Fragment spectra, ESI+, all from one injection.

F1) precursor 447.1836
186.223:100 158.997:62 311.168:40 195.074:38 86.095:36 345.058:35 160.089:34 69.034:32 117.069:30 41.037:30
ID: By mass alone: 117.069 C9H9+. RT 1.3 min.

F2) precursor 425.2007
145.049:100[C6H9O4+] 127.039:94[C6H7O3+] 85.028:79[C4H5O2+] 109.028:59[C6H5O2+] 103.037:58 163.059:33[C6H11O5+] 171.080:15[C12H11O+] 182.003:15 73.027:15[C3H5O2+] 131.053:14
ID: Ion C18H33O11+, likely [M+H]+ of C18H32O11; structure open. Likely class: Saccharolipids. Estimated probability 0.87. RT 1.3 min.

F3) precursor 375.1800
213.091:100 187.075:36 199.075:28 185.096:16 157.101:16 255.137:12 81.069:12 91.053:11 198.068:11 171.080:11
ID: Reads as calcium adduct ion (CaC18H32O4Na+). Estimated probability 0.57. RT 2.5 min.

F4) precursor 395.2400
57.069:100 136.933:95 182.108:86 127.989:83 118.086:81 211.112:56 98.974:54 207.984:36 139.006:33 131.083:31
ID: By mass alone: 118.086 C5H12NO2+, 57.069 C4H9+. RT 2.7 min.

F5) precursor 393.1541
157.085:100[C8H13O3+] 69.033:91[C4H5O+] 185.081:56[C9H13O4+] 209.081:20[C11H13O4+ (loss of C9H12O4)] 375.144:18[C20H23O7+ (loss of H2O)] 358.266:10 137.131:6 261.111:6[C15H17O4+ (loss of C5H8O4)] 279.123:5[C15H19O5+ (loss of C5H6O3)] 289.106:4[C16H17O5+ (loss of C4H8O3)]
ID: Ion C20H25O8+, likely [M+H]+ of C20H24O8; structure open. Estimated probability 0.75. RT 3.0 min.

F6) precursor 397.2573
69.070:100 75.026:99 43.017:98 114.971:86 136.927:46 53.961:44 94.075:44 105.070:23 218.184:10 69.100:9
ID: Ion formula probably C22H37O6+. This scan alone may not settle the call. Some main peaks are unassigned, so the spectrum may be mixed. RT 3.0 min.

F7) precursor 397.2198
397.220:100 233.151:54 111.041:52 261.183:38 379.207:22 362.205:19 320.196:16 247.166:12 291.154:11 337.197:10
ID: Neutral losses: H2O to 379.207, C2H4O2 to 337.197. RT 4.0 min.

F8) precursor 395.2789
195.102:100[C11H15O3+] 163.075:67[C10H11O2+] 395.278:57[C23H39O5+ precursor] 167.070:53[C9H11O3+] 83.086:40[C6H11+] 183.175:40[C12H23O+] 109.100:36[C8H13+] 95.086:34[C7H11+] 85.100:32 57.070:27[C4H9+]
ID: Ion formula probably C23H39O5+. Estimated probability 0.81. RT 4.9 min.

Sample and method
Organism: Thapsia garganica
Preparation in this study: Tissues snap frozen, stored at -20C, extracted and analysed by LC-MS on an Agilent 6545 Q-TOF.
Project: Thapsia Chemical Defense
Keywords: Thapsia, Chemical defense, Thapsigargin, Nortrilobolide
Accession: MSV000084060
